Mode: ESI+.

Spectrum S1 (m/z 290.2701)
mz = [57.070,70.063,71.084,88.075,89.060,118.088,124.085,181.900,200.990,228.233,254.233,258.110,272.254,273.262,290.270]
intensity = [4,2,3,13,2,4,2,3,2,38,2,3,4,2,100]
label = ["C4H9+","","","C4H10NO+","","","","","","C14H30NO+ (C2H6O2 lost)","","","","","C16H36NO3+ (precursor)"]
Assignment: Tentative composition C16H36NO3+. This spectrum alone may not be enough to confirm it. Retention 12.3 min.
Possible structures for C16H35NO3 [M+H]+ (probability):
- 1-[bis(2-hydroxyethyl)amino]dodecan-2-ol, CCCCCCCCCCC(O)CN(CCO)CCO 0.26
- none of these 0.74

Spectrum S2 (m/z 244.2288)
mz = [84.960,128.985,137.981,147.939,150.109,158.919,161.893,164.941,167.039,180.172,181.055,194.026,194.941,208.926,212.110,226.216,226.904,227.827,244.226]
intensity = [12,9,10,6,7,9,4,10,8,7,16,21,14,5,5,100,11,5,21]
label = ["","","","","","","","","","","","","","","","C14H28NO+ (H2O lost)","","","C14H30NO2+ (precursor)"]
Assignment: C14H30NO2+; most likely C14H29NO2 as [M+H]+. No structure assigned. Retention 12.3 min.
Possible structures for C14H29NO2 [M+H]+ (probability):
- 3-dehydrotetradecasphinganine, CCCCCCCCCCCC(=O)C(N)CO 0.07
- 4-hydroxy-N-(7-methyloctyl)pentanamide, CC(C)CCCCCCNC(=O)CCC(C)O 0.06
- CCCCCCC(O)CCCN1CCOCC1 (in silico) 0.04
- none of these 0.83

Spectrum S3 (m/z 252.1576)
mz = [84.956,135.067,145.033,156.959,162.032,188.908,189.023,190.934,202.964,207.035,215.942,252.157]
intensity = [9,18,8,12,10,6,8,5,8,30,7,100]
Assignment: Tentative composition C12H23NNaO3+. Another ion of the same compound would help confirm this. Retention 12.3 min.

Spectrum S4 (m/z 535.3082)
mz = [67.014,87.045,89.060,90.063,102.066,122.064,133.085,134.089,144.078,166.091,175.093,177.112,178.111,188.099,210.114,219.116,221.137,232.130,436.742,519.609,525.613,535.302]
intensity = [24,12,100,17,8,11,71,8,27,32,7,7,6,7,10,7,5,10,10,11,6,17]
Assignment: Not annotated. Retention 12.3 min.

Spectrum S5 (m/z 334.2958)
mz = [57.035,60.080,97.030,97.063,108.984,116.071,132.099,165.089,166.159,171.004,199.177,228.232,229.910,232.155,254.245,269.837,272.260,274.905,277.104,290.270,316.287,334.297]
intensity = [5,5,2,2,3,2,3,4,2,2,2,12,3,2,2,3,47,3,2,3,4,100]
label = ["","","C5H5O2+","","","C5H10NO2+","","","C11H20N+ (C7H20O4 lost)","","","C14H30NO+ (C4H10O3 lost)","","","","","C16H34NO2+ (C2H6O2 lost)","","","C16H36NO3+ (C2H4O lost)","C18H38NO3+ (H2O lost)","C18H40NO4+ (precursor)"]
Assignment: Tentative composition C18H40NO4+. Retention 12.4 min.

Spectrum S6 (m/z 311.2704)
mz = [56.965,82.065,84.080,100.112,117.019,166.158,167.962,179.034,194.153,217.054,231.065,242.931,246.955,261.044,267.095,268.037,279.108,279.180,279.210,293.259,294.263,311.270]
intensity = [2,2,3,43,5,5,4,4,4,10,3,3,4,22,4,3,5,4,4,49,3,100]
label = ["","C5H8N+","C5H10N+","C6H14N+","","C11H20N+ (C7H15NO2 lost)","","","C12H20NO+ (C6H15NO lost)","","","","","","","","","","","C18H33N2O+ (H2O lost)","","C18H35N2O2+ (precursor)"]
Assignment: C18H35N2O2+; most likely C18H34N2O2 as [M+H]+. No structure assigned. Retention 12.5 min.
Possible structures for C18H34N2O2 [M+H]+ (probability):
- CCCN1CC2(CCN(CCC(C)C)CC2)OC(C)(C)C1=O 0.16
- CC(C)CCN1CCC2(CC1)CN(C(C)C)C(=O)C(C)(C)O2 0.03
- none of these 0.81

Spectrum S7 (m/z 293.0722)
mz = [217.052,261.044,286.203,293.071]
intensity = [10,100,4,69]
label = ["","C11H9N4O2S+ (CH4O lost)","","C12H13N4O3S+ (precursor)"]
Assignment: C12H13N4O3S+; most likely C12H12N4O3S as [M+H]+. No structure assigned. Retention 12.5 min.

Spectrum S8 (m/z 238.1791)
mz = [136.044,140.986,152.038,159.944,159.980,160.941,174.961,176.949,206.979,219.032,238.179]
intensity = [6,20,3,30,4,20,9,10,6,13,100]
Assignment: The ion is C12H25NNaO2+. Another ion of the same compound would help confirm this. Retention 12.6 min.

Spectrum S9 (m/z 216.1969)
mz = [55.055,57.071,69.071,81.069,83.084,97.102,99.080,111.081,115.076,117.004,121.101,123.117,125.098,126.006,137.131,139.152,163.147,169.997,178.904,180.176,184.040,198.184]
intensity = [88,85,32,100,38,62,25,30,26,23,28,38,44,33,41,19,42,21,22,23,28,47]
label = ["C4H7+ (C8H19NO2 lost)","C4H9+ (C8H17NO2 lost)","C5H9+ (C7H17NO2 lost)","C6H9+ (C6H17NO2 lost)","","C7H13+ (C5H13NO2 lost)","C6H11O+ (C6H15NO lost)","C7H11O+ (C5H15NO lost)","C6H11O2+ (C6H15N lost)","","C9H13+ (C3H13NO2 lost)","C9H15+ (C3H11NO2 lost)","","","","","","","","C12H22N+ (2 H2O lost)","",""]
Assignment: C12H26NO2+; most likely C12H25NO2 as [M+H]+. No structure assigned. Retention 12.6 min.

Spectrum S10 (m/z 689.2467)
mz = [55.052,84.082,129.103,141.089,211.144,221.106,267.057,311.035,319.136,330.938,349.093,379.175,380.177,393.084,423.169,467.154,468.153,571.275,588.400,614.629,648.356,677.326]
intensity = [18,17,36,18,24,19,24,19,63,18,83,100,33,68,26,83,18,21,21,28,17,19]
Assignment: Formula candidates: C38H38N2NaO9+ 0.12. Retention 12.6 min.

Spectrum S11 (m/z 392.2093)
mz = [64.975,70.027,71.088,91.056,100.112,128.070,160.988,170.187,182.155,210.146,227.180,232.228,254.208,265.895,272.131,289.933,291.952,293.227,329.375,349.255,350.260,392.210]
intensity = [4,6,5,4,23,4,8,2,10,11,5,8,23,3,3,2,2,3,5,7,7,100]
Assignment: No annotation. Retention 12.6 min.

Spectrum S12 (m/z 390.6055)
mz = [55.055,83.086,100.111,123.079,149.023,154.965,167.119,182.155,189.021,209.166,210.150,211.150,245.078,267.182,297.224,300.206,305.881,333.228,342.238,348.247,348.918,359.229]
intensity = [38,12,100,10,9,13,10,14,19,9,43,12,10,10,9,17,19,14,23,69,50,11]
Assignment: Not annotated. Retention 12.6 min.

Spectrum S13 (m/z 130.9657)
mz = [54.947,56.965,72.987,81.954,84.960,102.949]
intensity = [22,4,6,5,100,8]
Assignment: Likely inorganic or metal-containing ion. Retention 12.7 min.

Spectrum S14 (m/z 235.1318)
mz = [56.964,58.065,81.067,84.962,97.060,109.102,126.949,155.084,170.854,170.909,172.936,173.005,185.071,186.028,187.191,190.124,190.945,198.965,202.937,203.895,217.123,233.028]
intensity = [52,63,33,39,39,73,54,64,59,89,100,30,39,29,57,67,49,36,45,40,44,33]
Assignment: Unassigned. Retention 12.8 min.

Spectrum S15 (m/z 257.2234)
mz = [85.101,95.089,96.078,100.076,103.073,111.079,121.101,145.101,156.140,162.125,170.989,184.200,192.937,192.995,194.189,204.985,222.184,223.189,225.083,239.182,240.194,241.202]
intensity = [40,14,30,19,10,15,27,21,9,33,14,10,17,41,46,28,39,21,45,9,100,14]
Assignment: Unknown. Retention 12.8 min.

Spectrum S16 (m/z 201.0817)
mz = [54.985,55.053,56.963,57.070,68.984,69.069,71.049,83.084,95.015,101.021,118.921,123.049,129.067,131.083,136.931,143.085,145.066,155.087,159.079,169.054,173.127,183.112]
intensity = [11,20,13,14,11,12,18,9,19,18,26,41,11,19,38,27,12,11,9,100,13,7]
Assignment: Precursor loses CH4O to 169.054. Retention 12.8 min.

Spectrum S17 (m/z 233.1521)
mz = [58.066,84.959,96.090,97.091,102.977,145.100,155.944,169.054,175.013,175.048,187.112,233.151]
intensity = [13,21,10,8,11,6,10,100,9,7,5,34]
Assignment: Tentative composition C13H22NaO2+. Another ion of the same compound would help confirm this. Much of the strong signal is not assigned to this ion. Retention 12.8 min.

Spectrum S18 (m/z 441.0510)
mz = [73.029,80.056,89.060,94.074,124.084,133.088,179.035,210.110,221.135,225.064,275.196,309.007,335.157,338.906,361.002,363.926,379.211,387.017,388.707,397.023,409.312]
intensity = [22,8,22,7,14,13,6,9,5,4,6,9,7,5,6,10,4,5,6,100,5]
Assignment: No confident match or formula. Retention 12.8 min.

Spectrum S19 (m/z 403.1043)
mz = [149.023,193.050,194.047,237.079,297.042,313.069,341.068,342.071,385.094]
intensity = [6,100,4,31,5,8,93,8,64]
label = ["C8H5O3+","C10H9O4+","","","C16H9O6+ (C4H10O3 lost)","","C18H13O7+ (C2H6O2 lost)","","C20H17O8+ (H2O lost)"]
Assignment: Tentatively O=C(O)c1ccc(C(=O)OCCOC(=O)c2ccc(C(=O)OCCO)cc2)cc1 (C20H18O9, [M+H]+). Retention 12.8 min.
Possible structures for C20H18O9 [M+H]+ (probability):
- O=C(O)c1ccc(C(=O)OCCOC(=O)c2ccc(C(=O)OCCO)cc2)cc1 0.54
- O=C(O)c1ccc(C(=O)OCCOCCOC(=O)c2ccc(C(=O)O)cc2)cc1 0.03
- none of these 0.43

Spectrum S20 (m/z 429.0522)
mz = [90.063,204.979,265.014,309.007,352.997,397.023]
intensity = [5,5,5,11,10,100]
label = ["","","","C15H11Cl2O3+ (C4H8O4 lost)","C16H11Cl2O5+ (C3H8O2 lost)","C18H15Cl2O6+ (CH4O lost)"]
Assignment: Tentative composition C19H19Cl2O7+. Retention 13.0 min.

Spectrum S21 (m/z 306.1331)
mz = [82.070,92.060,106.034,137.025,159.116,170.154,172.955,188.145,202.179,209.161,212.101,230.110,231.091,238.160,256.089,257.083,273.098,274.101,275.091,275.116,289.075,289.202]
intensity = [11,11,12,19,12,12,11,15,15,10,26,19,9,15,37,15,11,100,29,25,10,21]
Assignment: Tentative composition C14H21NNaO5+. Much of the strong signal is not assigned to this ion. Retention 13.1 min.

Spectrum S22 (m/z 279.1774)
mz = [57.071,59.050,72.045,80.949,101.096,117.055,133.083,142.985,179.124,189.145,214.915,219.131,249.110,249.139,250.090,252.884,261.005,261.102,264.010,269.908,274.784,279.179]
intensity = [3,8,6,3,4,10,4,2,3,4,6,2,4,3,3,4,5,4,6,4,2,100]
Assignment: No confident match or formula. Retention 13.1 min.

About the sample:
Sample origin: Mus musculus
Instrument: 6545 Q-TOF LC/MS
Run details: extract: chloroform-methanol-water (1:3:1); latitude and longitude as deposited: 40.00 N, 83.02 W; treatment: sham; material: bronchoalveolar lavage fluid; health: ARDS (acute respiratory distress syndrome)
Title: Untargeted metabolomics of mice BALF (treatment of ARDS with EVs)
